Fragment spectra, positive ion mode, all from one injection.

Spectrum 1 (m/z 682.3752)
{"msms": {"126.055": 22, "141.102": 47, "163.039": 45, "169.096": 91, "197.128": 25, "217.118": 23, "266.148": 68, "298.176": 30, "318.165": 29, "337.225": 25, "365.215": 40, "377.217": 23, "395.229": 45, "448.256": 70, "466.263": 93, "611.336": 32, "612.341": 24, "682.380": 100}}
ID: Small ions: 141.102 C7H13N2O+, 126.055 C6H8NO2+. Retention time: 2.5 min.

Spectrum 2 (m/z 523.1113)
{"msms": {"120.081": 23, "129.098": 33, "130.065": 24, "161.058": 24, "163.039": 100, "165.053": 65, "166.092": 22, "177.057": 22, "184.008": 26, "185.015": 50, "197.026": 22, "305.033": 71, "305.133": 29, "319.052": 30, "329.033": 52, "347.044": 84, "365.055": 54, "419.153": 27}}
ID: Small ions: 130.065 C9H8N+, 120.081 C8H10N+. Possible markers: 130.065 (indole methylene), 120.081 (phenylalanine immonium). Retention time: 2.6 min.

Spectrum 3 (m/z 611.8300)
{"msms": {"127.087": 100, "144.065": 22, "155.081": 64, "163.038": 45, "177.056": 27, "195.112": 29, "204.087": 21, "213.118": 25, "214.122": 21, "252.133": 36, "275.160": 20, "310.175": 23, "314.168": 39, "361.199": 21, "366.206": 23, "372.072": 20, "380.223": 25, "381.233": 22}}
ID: Small ions: 144.065 C6H10NO3+, 127.087 C6H11N2O+. Retention time: 2.6 min.

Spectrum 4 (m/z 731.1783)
{"msms": {"137.022": [18, "C7H5O3+"], "144.067": 19, "157.047": [14, "C5H10NaO4+"], "163.042": 26, "164.043": 23, "177.056": 16, "204.088": 14, "225.119": 14, "229.095": 17, "283.062": [20, "C7H16NaO10+"], "304.079": [18, "C12H16O9+•"], "326.075": [14, "C16H15NaO6+•"], "372.073": 14, "377.086": [18, "C18H17O9+"], "540.136": 16, "713.165": [34, "C32H34NaO17+ (loss of H2O)"], "714.171": [24, "C32H35NaO17+•"], "731.177": [100, "C32H36NaO18+ precursor"]}}
ID: Best ion formula, uncertain: C32H36NaO18+. This ion alone may not settle the call. Retention time: 2.7 min.

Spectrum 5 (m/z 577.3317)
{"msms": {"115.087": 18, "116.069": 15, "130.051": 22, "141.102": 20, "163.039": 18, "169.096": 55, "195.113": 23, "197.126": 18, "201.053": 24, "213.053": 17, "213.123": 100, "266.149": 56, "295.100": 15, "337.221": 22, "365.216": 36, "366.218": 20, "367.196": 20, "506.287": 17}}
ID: Small ions: 141.102 C7H13N2O+, 116.069 C5H10NO2+, 115.087 C5H11N2O+. Retention time: 2.8 min.

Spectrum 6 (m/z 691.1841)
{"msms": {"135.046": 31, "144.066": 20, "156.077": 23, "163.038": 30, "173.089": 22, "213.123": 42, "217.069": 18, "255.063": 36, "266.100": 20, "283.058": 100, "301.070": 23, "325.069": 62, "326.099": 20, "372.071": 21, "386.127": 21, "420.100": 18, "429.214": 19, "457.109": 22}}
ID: Small ions: 144.066 C6H10NO3+. Retention time: 2.9 min.

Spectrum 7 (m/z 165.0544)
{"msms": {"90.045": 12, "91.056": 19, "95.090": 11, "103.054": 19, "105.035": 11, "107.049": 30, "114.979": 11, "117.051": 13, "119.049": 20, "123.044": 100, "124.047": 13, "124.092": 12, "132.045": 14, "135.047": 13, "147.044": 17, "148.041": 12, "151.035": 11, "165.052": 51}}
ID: Losses from the precursor: H2O to 147.044, C2H2O to 123.044, CH2O2 to 119.049. Formula candidates: C9H9O3+, score 0.92. Top candidate: [M+H]+ of C9H8O3. Assuming C9H9O3+: main product ions: 147.044 C9H7O2+, 123.044 C7H7O2+, 119.049 C8H7O+, 107.049 C7H7O+, 103.054 C8H7+. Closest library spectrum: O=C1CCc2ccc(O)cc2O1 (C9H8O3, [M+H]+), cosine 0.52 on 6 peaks; too weak to name it. Retention time: 3.0 min.

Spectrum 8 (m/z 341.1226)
{"msms": {"95.049": 3, "107.049": 3, "113.059": 2, "119.048": 3, "123.044": [100, "C7H7O2+"], "124.047": 8, "137.059": [10, "C8H9O2+"], "141.055": [8, "C7H9O3+"], "147.044": [6, "C9H7O2+ (loss of C7H14O6)"], "159.064": 3, "165.054": [77, "C9H9O3+ (loss of C7H12O5)"], "166.058": 6}}
ID: Ion C16H21O8+, likely [M+H]+ of C16H20O8; structure open. Retention time: 3.0 min.

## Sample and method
Organisms in the study include: Homo sapiens, Rattus norvegicus
Mass spectrometer: maXis
Preparation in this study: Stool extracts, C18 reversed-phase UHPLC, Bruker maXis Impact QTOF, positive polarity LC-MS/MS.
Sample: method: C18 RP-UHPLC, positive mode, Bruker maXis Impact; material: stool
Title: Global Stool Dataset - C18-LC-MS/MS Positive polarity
